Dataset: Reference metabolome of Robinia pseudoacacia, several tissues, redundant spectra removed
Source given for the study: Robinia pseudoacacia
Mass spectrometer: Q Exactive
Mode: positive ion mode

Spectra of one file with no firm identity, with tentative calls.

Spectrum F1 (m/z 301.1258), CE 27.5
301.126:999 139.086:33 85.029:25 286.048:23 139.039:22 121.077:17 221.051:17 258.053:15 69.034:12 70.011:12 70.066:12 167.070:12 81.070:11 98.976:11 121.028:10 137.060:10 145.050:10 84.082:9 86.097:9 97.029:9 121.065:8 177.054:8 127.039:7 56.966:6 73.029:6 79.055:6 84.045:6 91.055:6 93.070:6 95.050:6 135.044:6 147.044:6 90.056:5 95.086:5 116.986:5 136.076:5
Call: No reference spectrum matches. No formula scored well. Low-mass fragments fit 145.050 C6H9O4+, 139.086 C7H11N2O+, 121.077 C7H9N2+, 121.065 C8H9O+, 121.028 C7H5O2+, 97.029 C5H5O2+, 95.086 C7H11+, 95.050 C6H7O+, 93.070 C7H9+, 91.055 C7H7+, 90.056 C3H8NO2+, 85.029 C4H5O2+, 84.045 C4H6NO+, 81.070 C6H9+, 79.055 C6H7+, 73.029 C3H5O2+.

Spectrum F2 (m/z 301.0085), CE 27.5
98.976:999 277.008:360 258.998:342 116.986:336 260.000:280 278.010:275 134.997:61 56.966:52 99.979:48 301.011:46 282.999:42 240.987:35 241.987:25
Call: Reads as calcium adduct ion (CaC13H11NO3S+).

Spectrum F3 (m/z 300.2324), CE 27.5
256.206:999[C18H26N+] 300.232:864[precursor] 105.070:420[C8H9+] 136.112:60[C9H14N+] 202.090:53 226.159:44[C16H20N+] 184.112:41[C13H14N+] 95.086:32 202.122:32 81.071:31 79.055:26
Call: Tentative composition C20H30NO+.

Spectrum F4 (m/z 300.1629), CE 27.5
95.086:999[C7H11+] 67.055:856[C5H7+] 109.102:831[C8H13+] 179.143:743[C12H19O+] 151.148:689[C11H19+] 122.027:539[C3H8NO2S+] 81.071:535[C6H9+] 285.071:254 93.071:181[C7H9+] 119.086:154[C9H11+] 55.055:141[C4H7+] 79.055:137[C6H7+] 161.133:135[C12H17+] 76.022:133[C2H6NS+] 69.071:111[C5H9+] 105.070:104[C8H9+] 239.066:100 91.055:98[C7H7+] 95.050:95[C6H7O+] 107.086:89[C8H11+] 123.081:76[C8H11O+] 58.996:72[C2H3S+] 137.096:71[C9H13O+] 284.064:71 105.001:67[C3H5O2S+] 121.101:62[C9H13+] 245.081:60 202.090:54[C9H16NO2S+] 72.081:52[C4H10N+] 86.990:49[C3H3OS+] 211.071:49 267.061:48 133.101:47[C10H13+] 268.068:47 83.086:42[C6H11+] 83.050:40[C5H7O+]
Call: Likely formula C15H25NO3S ([M+H]+, ion C15H26NO3S+).

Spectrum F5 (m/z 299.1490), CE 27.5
299.149:999[precursor] 133.101:646[C10H13+] 99.008:477[C4H3O3+] 225.112:373[C12H17O4+] 161.096:355[C11H13O+] 55.055:354[C4H7+] 81.071:328[C6H9+] 91.055:283[C7H7+] 179.107:260[C11H15O2+] 93.071:259[C7H9+] 83.086:250[C6H11+] 105.070:249[C8H9+] 189.091:246[C12H13O2+] 67.055:222[C5H7+] 57.034:216[C3H5O+] 151.112:202[C10H15O+] 79.055:179[C6H7+] 109.029:163[C6H5O2+] 119.086:161[C9H11+] 121.065:146[C8H9O+] 95.086:122[C7H11+] 107.086:122[C8H11+] 197.117:112[C11H17O3+] 107.050:109[C7H7O+] 207.102:109[C12H15O3+] 109.102:105[C8H13+] 53.003:101[C3HO+] 97.029:96[C5H5O2+] 143.086:83[C11H11+] 171.080:79[C12H11O+] 55.019:77[C3H3O+] 81.034:75[C5H5O+] 69.071:74[C5H9+] 95.050:67[C6H7O+] 243.122:67[C12H19O5+] 117.070:66[C9H9+]
Call: Likely formula C15H22O6 ([M+H]+, ion C15H23O6+).

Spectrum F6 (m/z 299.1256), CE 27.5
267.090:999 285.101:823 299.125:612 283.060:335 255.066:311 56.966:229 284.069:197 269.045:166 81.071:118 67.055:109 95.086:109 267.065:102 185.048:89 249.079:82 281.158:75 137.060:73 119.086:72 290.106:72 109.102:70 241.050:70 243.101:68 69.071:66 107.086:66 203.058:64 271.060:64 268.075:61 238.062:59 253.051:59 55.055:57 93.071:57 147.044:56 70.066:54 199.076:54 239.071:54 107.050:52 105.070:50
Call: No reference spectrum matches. No formula scored well. Low-mass fragments fit 137.060 C8H9O2+, 119.086 C9H11+, 109.102 C8H13+, 107.086 C8H11+, 107.050 C7H7O+, 105.070 C8H9+, 95.086 C7H11+.

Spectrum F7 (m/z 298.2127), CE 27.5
298.213:999[precursor] 58.066:147[C3H8N+] 184.134:76[C10H18NO2+] 110.097:57[C7H12N+] 115.087:34[C5H11N2O+] 138.128:29[C9H16N+] 235.144:29[C13H19N2O2+] 152.107:17[C9H14NO+] 196.133:17[C11H18NO2+] 88.077:14[C4H10NO+] 209.129:14[C11H17N2O2+] 95.086:12[C7H11+] 241.191:12[C13H25N2O2+] 253.155:12[C13H21N2O3+] 69.071:11[C5H9+] 166.123:11[C10H16NO+] 111.081:10[C7H11O+] 178.123:10[C11H16NO+] 179.118:10[C10H15N2O+] 87.092:9[C4H11N2+] 96.081:9[C6H10N+] 207.149:9[C12H19N2O+] 98.061:8[C5H8NO+] 136.062:7 280.202:7[C15H26N3O2+] 93.071:6[C7H9+] 127.087:6[C6H11N2O+] 153.102:6[C8H13N2O+] 82.066:5 181.133:5
Call: Likely formula C15H27N3O3 ([M+H]+, ion C15H28N3O3+).

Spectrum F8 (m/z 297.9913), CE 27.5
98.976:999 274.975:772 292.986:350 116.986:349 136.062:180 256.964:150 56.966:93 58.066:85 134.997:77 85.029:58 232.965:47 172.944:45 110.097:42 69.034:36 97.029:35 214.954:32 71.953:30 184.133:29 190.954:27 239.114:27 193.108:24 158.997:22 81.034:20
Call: Likely inorganic or metal-containing ion.

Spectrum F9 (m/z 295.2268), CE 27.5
277.216:999[C18H29O2+] 81.071:578[C6H9+] 67.055:518[C5H7+] 295.227:420[precursor] 93.070:381[C7H9+] 55.055:349[C4H7+] 79.055:337[C6H7+] 95.086:334[C7H11+] 71.086:329[C5H11+] 91.055:292[C7H7+] 99.081:275[C6H11O+] 105.070:260[C8H9+] 83.086:254[C6H11+] 109.102:246[C8H13+] 111.081:244[C7H11O+] 151.112:243[C10H15O+] 69.071:231[C5H9+] 107.086:231[C8H11+] 147.117:202[C11H15+] 165.128:187[C11H17O+] 121.102:184[C9H13+] 55.019:180[C3H3O+] 149.024:170 119.086:167[C9H11+] 133.101:154[C10H13+] 97.102:145[C7H13+] 135.117:145[C10H15+] 97.066:136[C6H9O+] 81.034:134[C5H5O+] 149.133:133[C11H17+] 161.133:129[C12H17+] 125.096:120[C8H13O+] 83.050:111[C5H7O+] 95.050:111[C6H7O+] 163.112:108[C11H15O+] 57.071:106[C4H9+]
Call: A weak lead: FA 18:3;O, C18H30O3, [M+H]+.

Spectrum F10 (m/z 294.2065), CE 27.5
116.071:999[C5H10NO2+] 70.066:523[C4H8N+] 95.086:478[C7H11+] 294.207:302[precursor] 67.055:248[C5H7+] 81.071:185[C6H9+] 196.134:181[C11H18NO2+] 109.102:168[C8H13+] 107.086:148[C8H11+] 79.055:132[C6H7+] 151.149:103[C11H19+] 93.071:74[C7H9+] 105.070:68[C8H9+] 119.086:63[C9H11+] 55.055:62[C4H7+] 149.133:57[C11H17+] 91.055:53[C7H7+] 109.066:52[C7H9O+] 176.144:48[C12H18N+] 161.132:47[C12H17+] 69.071:44[C5H9+] 114.055:43[C5H8NO2+] 133.101:39 123.080:38 192.139:31 276.203:29 179.143:28 57.034:25 87.045:25 95.050:25 81.034:24 135.117:22 71.050:21 83.086:21 208.169:20
Call: Likely formula C17H27NO3 ([M+H]+, ion C17H28NO3+).

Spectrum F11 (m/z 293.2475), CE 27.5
81.071:999[C6H9+] 67.055:917[C5H7+] 95.086:763[C7H11+] 109.102:362[C8H13+] 293.247:350[precursor] 123.117:254[C9H15+] 79.055:157[C6H7+] 93.070:119[C7H9+] 137.133:119[C10H17+] 69.071:101[C5H9+] 261.222:101[C18H29O+] 55.055:82[C4H7+] 237.113:82 121.101:77[C9H13+] 107.086:72[C8H11+] 243.211:71[C18H27+] 173.133:58 57.071:57[C4H9+] 135.117:54[C10H15+] 91.055:52[C7H7+] 105.070:47[C8H9+] 131.085:47[C10H11+] 83.086:46[C6H11+] 133.101:46[C10H13+] 159.117:44[C12H15+] 177.164:40[C13H21+] 209.118:39 145.101:34 119.086:33 151.149:33 187.148:33 97.066:32 85.065:31 149.096:30 149.132:30 163.149:29
Call: A weak lead: FA 18:3 methyl ester, C19H32O2, [M+H]+.

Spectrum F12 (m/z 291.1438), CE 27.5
129.091:999[C7H13O2+] 85.029:809[C4H5O2+] 71.050:784[C4H7O+] 111.081:735[C7H11O+] 83.086:415[C6H11+] 55.019:291[C3H3O+] 69.034:271[C4H5O+] 139.039:256[C7H7O3+] 97.029:242[C5H5O2+] 129.055:232[C6H9O3+] 127.039:213[C6H7O3+] 81.034:161[C5H5O+] 145.050:139[C6H9O4+] 123.044:129[C7H7O2+] 55.055:128[C4H7+] 95.050:127[C6H7O+] 147.044:126[C9H7O2+] 69.071:123[C5H9+] 61.029:115[C2H5O2+] 93.071:114[C7H9+] 57.034:106[C3H5O+] 98.976:102 81.071:91[C6H9+] 109.029:84[C6H5O2+] 69.897:79 59.050:78[C3H7O+] 84.081:76 87.045:72[C4H7O2+] 79.055:70[C6H7+] 132.958:69 84.045:66 73.029:63[C3H5O2+] 72.082:61 130.065:61 67.055:57[C5H7+] 95.086:57[C7H11+]
Call: Likely formula C13H22O7 ([M+H]+, ion C13H23O7+).

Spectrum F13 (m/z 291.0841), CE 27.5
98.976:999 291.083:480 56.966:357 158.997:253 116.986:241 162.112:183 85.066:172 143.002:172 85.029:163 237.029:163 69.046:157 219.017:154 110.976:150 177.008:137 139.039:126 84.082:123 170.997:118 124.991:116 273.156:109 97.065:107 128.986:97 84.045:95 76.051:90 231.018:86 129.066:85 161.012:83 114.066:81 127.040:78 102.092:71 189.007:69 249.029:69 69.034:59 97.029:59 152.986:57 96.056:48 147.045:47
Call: Reads as calcium adduct ion (CaC7H20N2O6Na+).

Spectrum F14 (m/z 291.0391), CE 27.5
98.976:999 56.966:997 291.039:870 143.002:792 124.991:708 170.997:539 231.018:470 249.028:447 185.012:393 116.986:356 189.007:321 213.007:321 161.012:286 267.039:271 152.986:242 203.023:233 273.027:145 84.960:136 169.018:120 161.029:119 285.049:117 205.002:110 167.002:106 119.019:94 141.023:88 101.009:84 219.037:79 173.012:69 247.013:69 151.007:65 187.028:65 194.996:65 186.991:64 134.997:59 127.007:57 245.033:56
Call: Reads as calcium adduct ion (CaC9H15O8+).

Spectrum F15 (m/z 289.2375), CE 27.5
161.060:999 127.039:943 135.044:931 81.071:742[C6H9+] 69.071:636[C5H9+] 95.086:589[C7H11+] 139.039:584 123.044:516 93.070:499[C7H9+] 67.055:498[C5H7+] 55.055:426[C4H7+] 121.101:396[C9H13+] 83.086:383[C6H11+] 105.070:349[C8H9+] 119.086:343[C9H11+] 109.102:337[C8H13+] 97.102:318[C7H13+] 79.055:313[C6H7+] 107.086:306[C8H11+] 91.055:284[C7H7+] 123.117:267[C9H15+] 147.117:258[C11H15+] 133.101:252[C10H13+] 111.044:250[C6H7O2+] 217.195:238[C16H25+] 135.117:221[C10H15+] 235.206:209[C16H27O+] 151.039:198 163.039:180 107.050:170[C7H7O+] 69.916:167 271.097:165 85.029:162[C4H5O2+] 161.132:162 57.071:154[C4H9+] 95.050:143[C6H7O+]
Call: Likely formula C16H32O4 ([M+H]+, ion C16H33O4+).
